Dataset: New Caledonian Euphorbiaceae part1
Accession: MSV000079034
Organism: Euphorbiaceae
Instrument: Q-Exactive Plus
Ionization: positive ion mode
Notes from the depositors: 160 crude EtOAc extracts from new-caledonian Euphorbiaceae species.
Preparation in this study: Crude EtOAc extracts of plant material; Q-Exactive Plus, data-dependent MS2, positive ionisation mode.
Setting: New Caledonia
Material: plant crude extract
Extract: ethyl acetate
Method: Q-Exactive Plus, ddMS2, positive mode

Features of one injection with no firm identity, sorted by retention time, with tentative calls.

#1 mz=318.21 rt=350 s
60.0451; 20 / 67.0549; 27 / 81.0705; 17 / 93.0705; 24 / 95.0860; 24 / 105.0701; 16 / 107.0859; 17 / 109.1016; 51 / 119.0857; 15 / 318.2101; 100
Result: By mass alone: 109.1016 C8H13+, 107.0859 C8H11+, 105.0701 C8H9+, 95.0860 C7H11+, 93.0705 C7H9+, 81.0705 C6H9+, 67.0549 C5H7+, 60.0451 C2H6NO+.

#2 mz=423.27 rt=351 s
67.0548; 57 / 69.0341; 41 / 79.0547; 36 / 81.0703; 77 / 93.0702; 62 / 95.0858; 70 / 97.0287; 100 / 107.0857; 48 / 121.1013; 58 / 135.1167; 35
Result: By mass alone: 135.1167 C10H15+, 121.1013 C9H13+, 107.0857 C8H11+, 97.0287 C5H5O2+, 95.0858 C7H11+, 93.0702 C7H9+, 81.0703 C6H9+, 79.0547 C6H7+, 69.0341 C4H5O+, 67.0548 C5H7+.

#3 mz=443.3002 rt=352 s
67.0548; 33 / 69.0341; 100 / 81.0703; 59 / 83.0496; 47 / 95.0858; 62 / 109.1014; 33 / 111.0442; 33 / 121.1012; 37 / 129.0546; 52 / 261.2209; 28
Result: By mass alone: 129.0546 C6H9O3+, 121.1012 C9H13+, 111.0442 C6H7O2+, 109.1014 C8H13+, 95.0858 C7H11+, 83.0496 C5H7O+, 81.0703 C6H9+, 69.0341 C4H5O+, 67.0548 C5H7+.

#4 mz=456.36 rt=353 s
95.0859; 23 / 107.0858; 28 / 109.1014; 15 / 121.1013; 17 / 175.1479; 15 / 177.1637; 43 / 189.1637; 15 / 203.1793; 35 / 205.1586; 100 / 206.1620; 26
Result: By mass alone: 121.1013 C9H13+, 109.1014 C8H13+, 107.0858 C8H11+, 95.0859 C7H11+.

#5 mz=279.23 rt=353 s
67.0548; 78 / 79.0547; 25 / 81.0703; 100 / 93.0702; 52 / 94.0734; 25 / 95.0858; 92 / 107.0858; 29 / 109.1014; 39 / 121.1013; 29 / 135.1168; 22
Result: By mass alone: 135.1168 C10H15+, 121.1013 C9H13+, 79.0547 C6H7+, 67.0548 C5H7+.

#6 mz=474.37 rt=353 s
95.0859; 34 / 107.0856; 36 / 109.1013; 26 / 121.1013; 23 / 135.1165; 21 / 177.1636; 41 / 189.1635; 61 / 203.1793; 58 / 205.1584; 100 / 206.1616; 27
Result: By mass alone: 135.1165 C10H15+, 121.1013 C9H13+, 109.1013 C8H13+, 107.0856 C8H11+, 95.0859 C7H11+.

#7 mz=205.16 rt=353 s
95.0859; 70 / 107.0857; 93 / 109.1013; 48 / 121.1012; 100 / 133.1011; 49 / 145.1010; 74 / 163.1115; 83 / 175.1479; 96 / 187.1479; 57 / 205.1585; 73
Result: By mass alone: 145.1010 C11H13+, 133.1011 C10H13+, 121.1012 C9H13+, 109.1013 C8H13+, 107.0857 C8H11+, 95.0859 C7H11+.

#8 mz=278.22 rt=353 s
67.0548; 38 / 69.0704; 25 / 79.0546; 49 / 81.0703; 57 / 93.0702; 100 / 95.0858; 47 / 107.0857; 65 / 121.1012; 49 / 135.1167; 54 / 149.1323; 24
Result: Composition C18H29O2+; not identified further. What was isolated is the M+1 isotope of that ion.

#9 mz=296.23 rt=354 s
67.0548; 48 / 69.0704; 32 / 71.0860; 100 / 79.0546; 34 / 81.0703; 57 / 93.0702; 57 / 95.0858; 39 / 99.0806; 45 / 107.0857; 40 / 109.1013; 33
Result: Composition C18H31O3+; not identified further. What was isolated is the M+1 isotope of that ion.

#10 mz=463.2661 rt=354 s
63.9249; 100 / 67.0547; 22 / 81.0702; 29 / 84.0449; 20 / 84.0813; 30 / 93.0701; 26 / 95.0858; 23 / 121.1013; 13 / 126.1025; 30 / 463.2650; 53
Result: By mass alone: 121.1013 C9H13+, 95.0858 C7H11+, 93.0701 C7H9+, 84.0813 C5H10N+, 84.0449 C4H6NO+, 81.0702 C6H9+, 67.0547 C5H7+. Commonly read as 84.0813 (lysine or pipecolate immonium), 84.0449 (glutamate or glutamine fragment), though other structures fit.

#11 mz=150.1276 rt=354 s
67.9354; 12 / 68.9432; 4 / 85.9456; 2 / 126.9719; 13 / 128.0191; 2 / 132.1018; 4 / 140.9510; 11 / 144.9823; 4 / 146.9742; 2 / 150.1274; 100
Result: No annotation.

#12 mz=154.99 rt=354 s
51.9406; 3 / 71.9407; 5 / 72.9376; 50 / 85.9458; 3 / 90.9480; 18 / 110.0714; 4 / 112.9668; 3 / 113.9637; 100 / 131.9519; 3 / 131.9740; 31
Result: Reads as inorganic or metal-containing ion.

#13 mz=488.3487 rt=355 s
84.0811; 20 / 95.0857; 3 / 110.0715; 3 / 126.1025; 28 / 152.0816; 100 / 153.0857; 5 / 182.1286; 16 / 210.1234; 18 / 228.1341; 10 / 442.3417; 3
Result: By mass alone: 152.0816 C7H10N3O+, 84.0811 C5H10N+. Commonly read as 84.0811 (lysine or pipecolate immonium), though other structures fit.

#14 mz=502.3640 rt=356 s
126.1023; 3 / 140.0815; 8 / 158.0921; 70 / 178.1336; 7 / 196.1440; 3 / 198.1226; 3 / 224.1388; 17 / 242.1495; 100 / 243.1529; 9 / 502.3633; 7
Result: By mass alone: 158.0921 C6H12N3O2+, 140.0815 C6H10N3O+.

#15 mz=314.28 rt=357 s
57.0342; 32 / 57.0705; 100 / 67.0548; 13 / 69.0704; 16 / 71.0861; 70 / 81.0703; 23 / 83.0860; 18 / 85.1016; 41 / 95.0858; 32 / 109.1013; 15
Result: By mass alone: 109.1013 C8H13+, 95.0858 C7H11+, 85.1016 C6H13+, 83.0860 C6H11+, 81.0703 C6H9+, 71.0861 C5H11+, 69.0704 C5H9+, 67.0548 C5H7+, 57.0705 C4H9+, 57.0342 C3H5O+.

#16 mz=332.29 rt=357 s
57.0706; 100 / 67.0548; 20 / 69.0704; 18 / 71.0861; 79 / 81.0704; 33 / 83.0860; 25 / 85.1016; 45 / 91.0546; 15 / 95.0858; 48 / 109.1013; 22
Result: By mass alone: 109.1013 C8H13+, 95.0858 C7H11+, 91.0546 C7H7+, 85.1016 C6H13+, 83.0860 C6H11+, 81.0704 C6H9+, 71.0861 C5H11+, 69.0704 C5H9+, 67.0548 C5H7+, 57.0706 C4H9+.

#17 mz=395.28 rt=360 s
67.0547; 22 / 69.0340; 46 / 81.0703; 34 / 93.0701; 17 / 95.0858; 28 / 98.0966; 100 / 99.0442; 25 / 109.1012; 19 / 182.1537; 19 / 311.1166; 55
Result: By mass alone: 109.1012 C8H13+, 99.0442 C5H7O2+, 98.0966 C6H12N+, 95.0858 C7H11+, 93.0701 C7H9+, 81.0703 C6H9+, 69.0340 C4H5O+, 67.0547 C5H7+.

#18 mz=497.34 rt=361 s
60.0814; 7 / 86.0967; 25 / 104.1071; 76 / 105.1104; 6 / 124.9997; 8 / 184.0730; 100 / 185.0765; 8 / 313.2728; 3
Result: By mass alone: 104.1071 C5H14NO+, 86.0967 C5H12N+, 60.0814 C3H10N+. Commonly read as 104.1071 (choline), though other structures fit.

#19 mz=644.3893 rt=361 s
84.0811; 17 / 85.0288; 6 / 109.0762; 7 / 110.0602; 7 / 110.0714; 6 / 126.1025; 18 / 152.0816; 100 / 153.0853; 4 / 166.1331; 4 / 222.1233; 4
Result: By mass alone: 152.0816 C7H10N3O+, 110.0714 C5H8N3+, 110.0602 C6H8NO+, 109.0762 C6H9N2+, 85.0288 C4H5O2+, 84.0811 C5H10N+. Commonly read as 84.0811 (lysine or pipecolate immonium), though other structures fit.

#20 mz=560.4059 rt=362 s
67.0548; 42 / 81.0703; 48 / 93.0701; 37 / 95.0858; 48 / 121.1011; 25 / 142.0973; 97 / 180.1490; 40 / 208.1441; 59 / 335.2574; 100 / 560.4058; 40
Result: By mass alone: 142.0973 C6H12N3O+, 121.1011 C9H13+, 95.0858 C7H11+, 93.0701 C7H9+, 81.0703 C6H9+, 67.0548 C5H7+.

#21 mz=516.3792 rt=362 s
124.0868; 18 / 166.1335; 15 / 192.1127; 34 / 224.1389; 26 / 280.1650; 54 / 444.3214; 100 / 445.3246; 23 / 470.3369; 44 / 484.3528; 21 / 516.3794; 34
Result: By mass alone: 166.1335 C9H16N3+, 124.0868 C6H10N3+.

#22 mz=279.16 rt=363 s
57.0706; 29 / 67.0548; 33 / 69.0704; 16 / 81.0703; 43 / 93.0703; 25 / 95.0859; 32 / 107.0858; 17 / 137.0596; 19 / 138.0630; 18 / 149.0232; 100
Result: By mass alone: 107.0858 C8H11+, 95.0859 C7H11+, 93.0703 C7H9+, 81.0703 C6H9+, 69.0704 C5H9+, 67.0548 C5H7+.

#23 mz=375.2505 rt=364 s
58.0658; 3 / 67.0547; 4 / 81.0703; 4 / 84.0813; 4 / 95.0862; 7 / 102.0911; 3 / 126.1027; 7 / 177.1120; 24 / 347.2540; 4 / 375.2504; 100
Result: By mass alone: 95.0862 C7H11+, 84.0813 C5H10N+, 81.0703 C6H9+, 67.0547 C5H7+, 58.0658 C3H8N+. Commonly read as 84.0813 (lysine or pipecolate immonium), though other structures fit.

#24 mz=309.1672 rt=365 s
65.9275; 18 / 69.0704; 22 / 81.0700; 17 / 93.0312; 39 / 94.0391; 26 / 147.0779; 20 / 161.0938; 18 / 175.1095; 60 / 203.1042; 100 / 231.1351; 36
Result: By mass alone: 81.0700 C6H9+, 69.0704 C5H9+.

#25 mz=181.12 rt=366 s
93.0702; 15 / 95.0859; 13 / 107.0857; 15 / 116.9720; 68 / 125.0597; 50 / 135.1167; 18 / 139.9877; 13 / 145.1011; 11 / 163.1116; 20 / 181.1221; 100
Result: By mass alone: 107.0857 C8H11+.

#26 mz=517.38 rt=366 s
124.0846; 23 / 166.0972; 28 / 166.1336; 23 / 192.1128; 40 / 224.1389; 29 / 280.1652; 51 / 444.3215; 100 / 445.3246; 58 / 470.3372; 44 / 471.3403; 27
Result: By mass alone: 166.1336 C9H16N3+, 166.0972 C8H12N3O+.

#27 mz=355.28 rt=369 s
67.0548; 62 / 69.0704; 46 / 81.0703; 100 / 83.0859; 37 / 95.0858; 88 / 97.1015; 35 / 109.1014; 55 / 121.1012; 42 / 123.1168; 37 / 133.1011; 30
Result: By mass alone: 133.1011 C10H13+, 123.1168 C9H15+, 121.1012 C9H13+, 109.1014 C8H13+, 97.1015 C7H13+, 95.0858 C7H11+, 83.0859 C6H11+, 81.0703 C6H9+, 69.0704 C5H9+, 67.0548 C5H7+.

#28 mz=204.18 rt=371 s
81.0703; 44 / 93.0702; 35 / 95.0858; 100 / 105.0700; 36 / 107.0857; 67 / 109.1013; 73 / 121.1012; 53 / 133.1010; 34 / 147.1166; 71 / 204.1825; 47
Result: Unassigned.

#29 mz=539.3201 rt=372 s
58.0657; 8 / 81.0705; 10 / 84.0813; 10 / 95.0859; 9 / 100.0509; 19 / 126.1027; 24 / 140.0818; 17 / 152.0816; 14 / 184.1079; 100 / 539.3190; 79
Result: By mass alone: 152.0816 C7H10N3O+, 140.0818 C6H10N3O+, 100.0509 C3H6N3O+, 95.0859 C7H11+, 84.0813 C5H10N+, 81.0705 C6H9+, 58.0657 C3H8N+.

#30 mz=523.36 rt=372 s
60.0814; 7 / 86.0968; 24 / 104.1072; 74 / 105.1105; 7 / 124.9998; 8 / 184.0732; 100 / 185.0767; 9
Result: Composition C26H53NO7P+; not identified further. Likely class: Glycerophospholipids. What was isolated is the M+1 isotope of that ion.
